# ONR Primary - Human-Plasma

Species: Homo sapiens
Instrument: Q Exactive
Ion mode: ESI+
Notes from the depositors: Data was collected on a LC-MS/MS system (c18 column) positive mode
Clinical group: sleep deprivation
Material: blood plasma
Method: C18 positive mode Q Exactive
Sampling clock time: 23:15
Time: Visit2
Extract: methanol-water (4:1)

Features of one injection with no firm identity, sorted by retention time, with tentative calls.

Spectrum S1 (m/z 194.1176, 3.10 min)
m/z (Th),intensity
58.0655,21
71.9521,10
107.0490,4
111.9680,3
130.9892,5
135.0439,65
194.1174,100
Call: Ion C11H16NO2+, likely [M]+ of C11H16NO2; structure open. Estimated probability 0.81.
Structure candidates for C11H16NO2 [M]+, most likely first: (4-carboxyphenyl)methyl-trimethylazanium, C[N+](C)(C)Cc1ccc(C(=O)O)cc1, p=0.48 | (3-carboxyphenyl)methyl-trimethylazanium, C[N+](C)(C)Cc1cccc(C(=O)O)c1, p=0.03 | something else, p=0.49
Peaks: 194.1174 = precursor | 135.0439 = C8H7O2+ | 107.0490 = C7H7O+ | 58.0655 = C3H8N+

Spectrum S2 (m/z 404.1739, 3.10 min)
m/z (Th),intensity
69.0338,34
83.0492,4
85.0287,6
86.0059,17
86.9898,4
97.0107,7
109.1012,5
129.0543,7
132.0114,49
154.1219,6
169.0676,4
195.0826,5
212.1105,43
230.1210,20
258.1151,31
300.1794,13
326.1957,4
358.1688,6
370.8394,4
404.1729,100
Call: Ranked ion formulas (unconfirmed): C18H30NO7S+ (81% of fragment height). If right, neutral C18H29NO7S, [M+H]+. Assuming C18H30NO7S+: peaks explained: 358.1688 C17H28NO5S+, 326.1957 C17H28NO5+, 258.1151 C12H20NO3S+, 230.1210 C11H20NO2S+, 212.1105 C11H18NOS+, 169.0676 C9H13OS+, 154.1219 C9H16NO+, 132.0114 C4H6NO2S+, 129.0543 C6H9O3+, 109.1012 C8H13+, 97.0107 C5H5S+, 86.9898 C3H3OS+, 86.0059 C3H4NS+, 85.0287 C4H5O2+, 83.0492 C5H7O+, 69.0338 C4H5O+. Precursor loses CH2O2 to 358.1688, C6H10O4 to 258.1151.

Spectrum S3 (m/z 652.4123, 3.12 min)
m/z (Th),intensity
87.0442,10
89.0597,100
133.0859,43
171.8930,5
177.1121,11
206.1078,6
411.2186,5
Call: [M+NH4]+ of C28H58O15, probably HO-PEG14-OH, OCCOCCOCCOCCOCCOCCOCCOCCOCCOCCOCCOCCOCCOCCO. Likely class: Organooxygen compounds. Estimated probability 0.85.
Structure candidates for C28H58O15 [M+NH4]+, most likely first: HO-PEG14-OH, OCCOCCOCCOCCOCCOCCOCCOCCOCCOCCOCCOCCOCCOCCO, p=0.85 | something else, p=0.15
Peaks: 177.1121 = C8H17O4+ (piece *CCOCCOCCOCCO) | 133.0859 = C6H13O3+ (piece *CCOCCOCCO) | 89.0597 = C4H9O2+ (piece *CCOCCO) | 87.0442 = C4H7O2+

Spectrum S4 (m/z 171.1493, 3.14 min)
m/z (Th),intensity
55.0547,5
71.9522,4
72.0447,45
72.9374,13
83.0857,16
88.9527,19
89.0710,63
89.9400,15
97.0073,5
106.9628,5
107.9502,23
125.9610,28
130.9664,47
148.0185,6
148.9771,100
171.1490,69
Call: Best ion formula, uncertain: C9H19N2O+. Much of the strong signal is not assigned to this ion.

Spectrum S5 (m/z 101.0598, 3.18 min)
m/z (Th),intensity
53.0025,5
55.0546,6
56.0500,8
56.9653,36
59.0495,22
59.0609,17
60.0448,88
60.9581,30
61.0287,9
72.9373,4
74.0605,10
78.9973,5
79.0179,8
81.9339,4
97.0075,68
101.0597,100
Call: Best ion formula, uncertain: C5H9O2+. The call may need more than this one scan. Much of the strong signal is not assigned to this ion.

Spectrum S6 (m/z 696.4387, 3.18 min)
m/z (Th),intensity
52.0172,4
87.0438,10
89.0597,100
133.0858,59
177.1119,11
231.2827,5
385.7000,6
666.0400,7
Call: [M+NH4]+ of C30H62O16, probably HO-PEG15-OH, OCCOCCOCCOCCOCCOCCOCCOCCOCCOCCOCCOCCOCCOCCOCCO. Likely class: Organooxygen compounds. Estimated probability 0.88.
Structure candidates for C30H62O16 [M+NH4]+, most likely first: HO-PEG15-OH, OCCOCCOCCOCCOCCOCCOCCOCCOCCOCCOCCOCCOCCOCCOCCO, p=0.88 | something else, p=0.12
Peaks: 177.1119 = C8H17O4+ (piece *CCOCCOCCOCCO) | 133.0858 = C6H13O3+ (piece *CCOCCOCCO) | 89.0597 = C4H9O2+ (piece *CCOCCO) | 87.0438 = C4H7O2+

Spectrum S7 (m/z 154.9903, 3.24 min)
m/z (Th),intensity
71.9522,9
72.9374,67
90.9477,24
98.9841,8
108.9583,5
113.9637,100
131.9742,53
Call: Reads as inorganic or metal-containing ion. Estimated probability 0.80.

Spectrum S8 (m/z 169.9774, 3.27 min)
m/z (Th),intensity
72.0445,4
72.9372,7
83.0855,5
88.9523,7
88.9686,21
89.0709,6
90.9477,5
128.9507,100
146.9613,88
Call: Reads as inorganic or metal-containing ion. Estimated probability 0.80.

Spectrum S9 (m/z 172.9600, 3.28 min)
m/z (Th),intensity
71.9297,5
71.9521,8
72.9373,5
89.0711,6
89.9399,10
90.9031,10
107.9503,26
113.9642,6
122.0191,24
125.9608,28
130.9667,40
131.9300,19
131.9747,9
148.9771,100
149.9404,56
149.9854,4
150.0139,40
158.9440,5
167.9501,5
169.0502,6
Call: Reads as inorganic or metal-containing ion. Estimated probability 0.80.

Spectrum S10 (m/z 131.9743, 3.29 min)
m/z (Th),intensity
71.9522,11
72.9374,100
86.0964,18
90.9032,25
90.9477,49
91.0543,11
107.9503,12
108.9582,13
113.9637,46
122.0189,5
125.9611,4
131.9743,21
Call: Reads as inorganic or metal-containing ion. Estimated probability 0.80.

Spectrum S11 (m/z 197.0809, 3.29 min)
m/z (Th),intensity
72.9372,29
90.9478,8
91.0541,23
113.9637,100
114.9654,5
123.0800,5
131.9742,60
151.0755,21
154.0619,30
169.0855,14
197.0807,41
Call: Ion C10H13O4+, likely [M+H]+ of C10H12O4; structure open. Much of the strong signal is not assigned to this ion.

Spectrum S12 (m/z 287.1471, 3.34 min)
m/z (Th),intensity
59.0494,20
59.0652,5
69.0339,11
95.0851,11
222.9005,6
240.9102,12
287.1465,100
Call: By mass alone: 95.0851 C7H11+, 69.0339 C4H5O+, 59.0494 C3H7O+.

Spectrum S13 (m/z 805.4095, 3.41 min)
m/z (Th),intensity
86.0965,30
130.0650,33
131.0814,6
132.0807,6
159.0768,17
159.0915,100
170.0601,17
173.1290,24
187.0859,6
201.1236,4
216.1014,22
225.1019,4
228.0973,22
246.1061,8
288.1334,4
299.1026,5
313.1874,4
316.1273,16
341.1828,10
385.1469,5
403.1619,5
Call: [M+H]+ of C37H56N8O12; a weak lead is CC(C)CC(NC(=O)C(C)NC(=O)C(CO)NC(=O)C(CC(C)C)NC(=O)C(Cc1c[nH]c2ccccc12)NC(=O)C(CCC(=O)O)NC(=O)C(N)CO)C(=O)O or something close to it. Likely class: Polypeptides. Estimated probability 0.51.
Peaks: 385.1469 = C14H21N6O7+ | 299.1026 = C16H15N2O4+ | 288.1334 = C15H18N3O3+ | 228.0973 = C9H14N3O4+ | 225.1019 = C14H13N2O+ | 216.1014 = C13H14NO2+ | 201.1236 = C9H17N2O3+ | 187.0859 = C11H11N2O+ | 173.1290 = C8H17N2O2+ | 170.0601 = C11H8NO+ | 159.0915 = C10H11N2+ | 159.0768 = C6H11N2O3+ | 132.0807 = C9H10N+ | 131.0814 = C5H11N2O2+ | 130.0650 = C9H8N+ | 86.0965 = C5H12N+

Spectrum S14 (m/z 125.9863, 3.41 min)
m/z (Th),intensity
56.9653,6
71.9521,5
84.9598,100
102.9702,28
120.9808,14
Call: Likely calcium adduct ion: CaC3H4NO2+. Estimated probability 0.65.

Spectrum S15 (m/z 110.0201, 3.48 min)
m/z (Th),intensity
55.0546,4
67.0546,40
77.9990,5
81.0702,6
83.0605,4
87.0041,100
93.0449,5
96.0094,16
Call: Likely magnesium adduct ion: MgC2H4N3O+. This scan alone may not settle the call. Estimated probability 0.90.

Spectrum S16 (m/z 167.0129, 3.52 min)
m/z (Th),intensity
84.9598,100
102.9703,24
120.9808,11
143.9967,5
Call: Reads as inorganic or metal-containing ion. Estimated probability 0.80.

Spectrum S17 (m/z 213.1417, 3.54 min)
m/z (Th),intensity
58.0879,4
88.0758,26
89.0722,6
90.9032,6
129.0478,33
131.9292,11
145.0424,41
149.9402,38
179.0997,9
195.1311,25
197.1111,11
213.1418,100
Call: Precursor loses H2O to 195.1311.

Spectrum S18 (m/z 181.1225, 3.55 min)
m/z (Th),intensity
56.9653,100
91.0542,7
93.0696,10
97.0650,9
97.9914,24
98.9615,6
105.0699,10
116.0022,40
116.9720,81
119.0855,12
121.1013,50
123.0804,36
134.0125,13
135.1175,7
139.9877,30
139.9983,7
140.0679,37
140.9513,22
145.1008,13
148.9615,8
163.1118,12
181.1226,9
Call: Composition C11H17O2+; not identified further. Another ion of the same compound would help confirm this. Much of the strong signal is not assigned to this ion.

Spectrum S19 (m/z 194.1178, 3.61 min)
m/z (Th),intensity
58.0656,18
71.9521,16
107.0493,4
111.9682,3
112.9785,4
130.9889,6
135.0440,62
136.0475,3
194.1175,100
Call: Ion C11H16NO2+, likely [M]+ of C11H16NO2; structure open. Estimated probability 0.81.
Structure candidates for C11H16NO2 [M]+, most likely first: (4-carboxyphenyl)methyl-trimethylazanium, C[N+](C)(C)Cc1ccc(C(=O)O)cc1, p=0.48 | (3-carboxyphenyl)methyl-trimethylazanium, C[N+](C)(C)Cc1cccc(C(=O)O)c1, p=0.03 | something else, p=0.49
Peaks: 194.1175 = precursor | 135.0440 = C8H7O2+ | 107.0493 = C7H7O+ | 58.0656 = C3H8N+

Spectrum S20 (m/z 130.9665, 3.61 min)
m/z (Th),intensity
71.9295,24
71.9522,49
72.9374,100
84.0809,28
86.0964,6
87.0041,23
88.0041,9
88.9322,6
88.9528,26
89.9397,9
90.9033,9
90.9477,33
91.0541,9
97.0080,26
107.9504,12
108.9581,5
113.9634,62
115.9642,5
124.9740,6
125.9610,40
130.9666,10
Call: Reads as inorganic or metal-containing ion. Estimated probability 0.80.

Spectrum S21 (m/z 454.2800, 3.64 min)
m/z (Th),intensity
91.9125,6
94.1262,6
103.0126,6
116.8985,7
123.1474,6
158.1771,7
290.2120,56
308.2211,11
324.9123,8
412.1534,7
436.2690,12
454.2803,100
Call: Best ion formula, uncertain: C24H40NO7+. Estimated probability 0.89.
Peaks: 454.2803 = precursor | 436.2690 = C24H38NO6+ | 308.2211 = C18H30NO3+ | 290.2120 = C18H28NO2+

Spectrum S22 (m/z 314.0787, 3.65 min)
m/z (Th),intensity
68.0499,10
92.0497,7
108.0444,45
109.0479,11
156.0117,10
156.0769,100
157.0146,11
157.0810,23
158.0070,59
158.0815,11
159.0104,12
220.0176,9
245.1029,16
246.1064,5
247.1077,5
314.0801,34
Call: By mass alone: 156.0769 C6H10N3O2+, 108.0444 C6H6NO+, 92.0497 C6H6N+, 68.0499 C4H6N+.
